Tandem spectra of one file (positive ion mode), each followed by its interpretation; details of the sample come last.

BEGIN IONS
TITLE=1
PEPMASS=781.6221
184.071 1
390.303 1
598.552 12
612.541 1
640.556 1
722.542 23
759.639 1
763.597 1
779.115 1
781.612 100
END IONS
C43H87N2NaO6P+; most likely C43H87N2O6P as [M+Na]+. No structure assigned. Class: Sphingolipids. Observed at 432 s.
Annotated peaks: 781.612 C43H87N2NaO6P+ precursor; 722.542 C40H78NNaO6P+ (loss of C3H9N)

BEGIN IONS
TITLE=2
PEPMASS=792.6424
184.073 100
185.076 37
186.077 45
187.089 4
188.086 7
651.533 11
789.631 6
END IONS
A weak lead: PC O-36:0;O, C44H90NO8P, [M+H]+. Observed at 437 s.
Annotated peaks: 651.533 C36H76O7P+; 186.077 C8H12NO4+; 184.073 C5H15NO4P+

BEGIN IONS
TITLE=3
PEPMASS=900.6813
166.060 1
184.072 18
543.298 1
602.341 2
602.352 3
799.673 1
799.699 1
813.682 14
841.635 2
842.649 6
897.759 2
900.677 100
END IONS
C54H95NO7P+; most likely C54H94NO7P as [M+H]+. No structure assigned. A better scan would help confirm this. Observed at 458 s.
Annotated peaks: 900.677 C54H95NO7P+ precursor; 842.649 C52H91O6P+•; 841.635 C51H88NO6P+•; 184.072 C5H15NO4P+

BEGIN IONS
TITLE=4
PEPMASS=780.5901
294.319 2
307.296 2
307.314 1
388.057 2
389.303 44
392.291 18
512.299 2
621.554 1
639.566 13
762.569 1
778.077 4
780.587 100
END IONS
A weak lead: PE O-40:5, C45H82NO7P, [M+H]+. Observed at 462 s.
Annotated peaks: 780.587 C45H83NO7P+ precursor; 392.291 C20H43NO4P+; 389.303 C25H41O3+

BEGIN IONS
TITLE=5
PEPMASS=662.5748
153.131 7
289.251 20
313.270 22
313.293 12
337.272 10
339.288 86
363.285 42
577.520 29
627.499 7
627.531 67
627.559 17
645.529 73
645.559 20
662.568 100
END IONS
Tentative composition C41H76NO5+. Observed at 479 s.
Annotated peaks: 662.568 C41H76NO5+ precursor; 627.559 C41H73NO3+•; 627.531 C41H71O4+ (loss of H2O + NH3); 577.520 C37H69O4+ (loss of C4H7NO); 339.288 C21H39O3+; 337.272 C21H37O3+; 289.251 C20H33O+

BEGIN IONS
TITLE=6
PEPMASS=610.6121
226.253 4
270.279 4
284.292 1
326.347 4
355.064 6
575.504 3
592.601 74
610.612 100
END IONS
A weak lead: Cer 39:0;O2, C39H79NO3, [M+H]+. Observed at 504 s.
Annotated peaks: 610.612 C39H80NO3+ precursor; 592.601 C39H78NO2+ (loss of H2O); 270.279 C17H36NO+; 226.253 C15H32N+

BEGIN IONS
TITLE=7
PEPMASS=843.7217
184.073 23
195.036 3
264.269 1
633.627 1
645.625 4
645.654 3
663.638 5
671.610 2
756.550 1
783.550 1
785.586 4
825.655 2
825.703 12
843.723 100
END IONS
A weak lead: SM 44:2;O2, C49H97N2O6P, [M+H]+. The selected precursor is its M+2 isotope peak. Observed at 509 s.

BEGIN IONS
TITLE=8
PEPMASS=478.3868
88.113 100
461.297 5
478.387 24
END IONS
Tentative composition C29H52NO4+. Class: Steroids and steroid derivatives. A better scan would help confirm this. Observed at 509 s.
Annotated peaks: 478.387 C29H52NO4+ precursor; 88.113 C5H14N+

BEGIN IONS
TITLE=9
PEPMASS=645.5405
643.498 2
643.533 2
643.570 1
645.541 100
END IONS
The ion is C39H74NaO5+. Another ion of the same compound would help confirm this. Observed at 513 s.

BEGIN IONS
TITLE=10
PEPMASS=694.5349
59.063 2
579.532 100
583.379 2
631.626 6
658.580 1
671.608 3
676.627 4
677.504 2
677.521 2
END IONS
Tentative composition C39H77KNO6+. Another ion of the same compound would help confirm this. Observed at 518 s.
Annotated peaks: 579.532 C37H71O4+

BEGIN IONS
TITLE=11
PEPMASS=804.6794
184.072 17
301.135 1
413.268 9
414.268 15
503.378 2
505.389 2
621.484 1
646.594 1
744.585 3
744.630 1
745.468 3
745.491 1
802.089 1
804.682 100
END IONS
Tentative composition C46H95NO7P+. A better scan would help confirm this. Observed at 521 s.

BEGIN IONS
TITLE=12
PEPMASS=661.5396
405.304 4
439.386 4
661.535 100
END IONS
Tentative composition C39H74NaO6+. A better scan would help confirm this. Observed at 528 s.

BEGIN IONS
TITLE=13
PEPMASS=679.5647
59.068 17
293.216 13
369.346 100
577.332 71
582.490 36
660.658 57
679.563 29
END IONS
Tentative composition C45H75O4+. A better scan would help confirm this. Observed at 533 s.

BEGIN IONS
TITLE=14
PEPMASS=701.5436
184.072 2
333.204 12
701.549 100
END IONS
C45H74NaO4+; most likely C45H74O4 as [M+Na]+. No structure assigned. Class: Steroids and steroid derivatives. Observed at 533 s.

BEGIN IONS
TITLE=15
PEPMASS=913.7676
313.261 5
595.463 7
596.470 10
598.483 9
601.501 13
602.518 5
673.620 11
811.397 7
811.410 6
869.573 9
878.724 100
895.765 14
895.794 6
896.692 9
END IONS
Tentative composition C57H102NO7+. The selected precursor is its M+1 isotope peak. Observed at 539 s.

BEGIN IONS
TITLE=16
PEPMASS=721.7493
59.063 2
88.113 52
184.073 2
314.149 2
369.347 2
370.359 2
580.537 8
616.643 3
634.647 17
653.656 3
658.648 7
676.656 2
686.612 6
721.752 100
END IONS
Small ions: 88.113 C5H14N+. Formula candidates: C47H97N2O2+ (45% of fragment height). Observed at 542 s.

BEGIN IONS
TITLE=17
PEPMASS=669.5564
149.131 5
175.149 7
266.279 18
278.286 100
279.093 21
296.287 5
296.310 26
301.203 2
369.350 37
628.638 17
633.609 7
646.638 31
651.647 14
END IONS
Tentative composition C45H74NaO2+. Another ion of the same compound would help confirm this. Observed at 543 s.

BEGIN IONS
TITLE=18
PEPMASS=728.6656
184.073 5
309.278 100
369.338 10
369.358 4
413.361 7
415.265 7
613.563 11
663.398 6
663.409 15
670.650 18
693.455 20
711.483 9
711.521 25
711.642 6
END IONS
Formula candidates: C46H86N3O3+ (57% of fragment height). Observed at 543 s.

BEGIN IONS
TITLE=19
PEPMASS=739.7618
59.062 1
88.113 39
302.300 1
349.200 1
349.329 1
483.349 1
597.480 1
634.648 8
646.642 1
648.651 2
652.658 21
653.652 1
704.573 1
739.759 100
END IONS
Small ions: 88.113 C5H14N+. Formula candidates: C47H99N2O3+ (46% of fragment height). Observed at 546 s.

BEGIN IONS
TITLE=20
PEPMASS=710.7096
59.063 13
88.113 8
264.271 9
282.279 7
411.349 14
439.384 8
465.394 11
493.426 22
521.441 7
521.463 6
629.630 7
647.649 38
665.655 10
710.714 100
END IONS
Losses from the precursor: C2H7N to 665.655. Small ions: 88.113 C5H14N+. Observed at 549 s.

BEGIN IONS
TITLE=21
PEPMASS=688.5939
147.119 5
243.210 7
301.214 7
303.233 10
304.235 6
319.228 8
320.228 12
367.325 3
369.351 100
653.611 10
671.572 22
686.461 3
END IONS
A weak lead: CE 20:5, C47H74O2, [M+NH4]+. Observed at 553 s.
Annotated peaks: 671.572 C47H75O2+ (loss of NH3); 369.351 C27H45+; 303.233 C20H31O2+; 301.214 C20H29O2+; 243.210 C18H27+

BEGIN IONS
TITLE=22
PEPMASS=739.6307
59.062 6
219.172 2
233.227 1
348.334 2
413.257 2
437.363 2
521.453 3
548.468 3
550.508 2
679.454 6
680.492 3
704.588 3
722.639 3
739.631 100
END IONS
The ion is C47H83N2O4+. Another ion of the same compound would help confirm this. Observed at 557 s.

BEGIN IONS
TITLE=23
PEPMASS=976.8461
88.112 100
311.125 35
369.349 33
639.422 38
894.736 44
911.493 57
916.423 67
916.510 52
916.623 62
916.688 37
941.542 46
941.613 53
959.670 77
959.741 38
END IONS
Small ions: 88.112 C5H14N+. Observed at 557 s.

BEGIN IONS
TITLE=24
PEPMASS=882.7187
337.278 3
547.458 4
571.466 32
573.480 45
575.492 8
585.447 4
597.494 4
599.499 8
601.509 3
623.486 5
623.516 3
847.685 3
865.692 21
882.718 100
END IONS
Tentative composition C55H96NO7+. Observed at 563 s.

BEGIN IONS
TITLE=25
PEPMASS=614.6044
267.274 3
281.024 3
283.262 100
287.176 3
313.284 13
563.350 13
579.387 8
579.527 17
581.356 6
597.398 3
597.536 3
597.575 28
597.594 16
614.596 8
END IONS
Formula candidates: C38H80NO4+ (23% of fragment height). Observed at 566 s.

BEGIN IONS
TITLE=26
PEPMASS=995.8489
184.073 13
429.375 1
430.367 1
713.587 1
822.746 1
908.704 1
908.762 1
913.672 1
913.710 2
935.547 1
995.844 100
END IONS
[M]+ of C59H116N2O7P; a weak lead is CCCCCCCCC=CCCCCCCCCCCCC(=O)NC(COP(=O)(O)OCC[N+](C)(C)C)C(C=CCCCCCCCCCCCCC)OC(=O)CCCCCCCCCCCCC or something close to it. Observed at 568 s.
Annotated peaks: 995.844 C59H116N2O7P+ precursor; 822.746 C51H101NO4P+; 713.587 C42H82O6P+; 430.367 C28H48NO2+; 429.375 C29H49O2+; 184.073 C5H15NO4P+

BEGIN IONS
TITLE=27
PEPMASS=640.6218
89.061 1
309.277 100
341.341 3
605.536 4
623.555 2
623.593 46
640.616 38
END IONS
C40H82NO4+; most likely C40H78O4 as [M+NH4]+. No structure assigned. A better scan would help confirm this. Observed at 569 s.
Ranked candidates for C40H78O4 [M+NH4]+: 3-tetracosanoyloxyhexadecanoic acid, CCCCCCCCCCCCCCCCCCCCCCCC(=O)OC(CCCCCCCCCCCCC)CC(=O)O 0.12; 3-docosanoyloxyoctadecanoic acid, CCCCCCCCCCCCCCCCCCCCCC(=O)OC(CCCCCCCCCCCCCCC)CC(=O)O 0.08; 3-icosanoyloxyicosanoic acid, CCCCCCCCCCCCCCCCCCCC(=O)OC(CCCCCCCCCCCCCCCCC)CC(=O)O 0.05; 7-docosanoyloxyoctadecanoic acid, CCCCCCCCCCCCCCCCCCCCCC(=O)OC(CCCCCCCCCCC)CCCCCC(=O)O 0.04; none of these 0.71
Annotated peaks: 640.616 C40H82NO4+ precursor; 623.593 C40H79O4+ (loss of NH3); 309.277 C20H37O2+

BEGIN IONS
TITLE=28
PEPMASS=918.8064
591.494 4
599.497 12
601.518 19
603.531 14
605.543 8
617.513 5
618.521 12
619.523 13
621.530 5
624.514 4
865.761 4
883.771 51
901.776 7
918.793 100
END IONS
Tentative composition C57H108NO7+. Observed at 575 s.
Annotated peaks: 883.771 C57H103O6+ (loss of H2O + NH3); 865.761 C57H101O5+ (loss of 2 H2O + NH3); 621.530 C38H71NO5+•; 618.521 C39H70O5+•; 617.513 C39H69O5+; 603.531 C39H71O4+; 601.518 C39H69O4+; 591.494 C37H67O5+

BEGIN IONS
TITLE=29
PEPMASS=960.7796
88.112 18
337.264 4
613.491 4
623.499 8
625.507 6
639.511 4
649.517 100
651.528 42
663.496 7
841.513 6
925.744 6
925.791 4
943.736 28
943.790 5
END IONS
Tentative composition C56H107NNaO9+. Another ion of the same compound would help confirm this. Observed at 575 s.

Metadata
Source: Homo sapiens
Study design: Plasma lipidomics of patients with metabolic syndrome across several clinic visits, compared with control subjects. Pooled plasma, experiment pools and lipid standards serve as quality controls.
Time: visit 3
Clinical group: metabolic syndrome
Material: plasma
Title: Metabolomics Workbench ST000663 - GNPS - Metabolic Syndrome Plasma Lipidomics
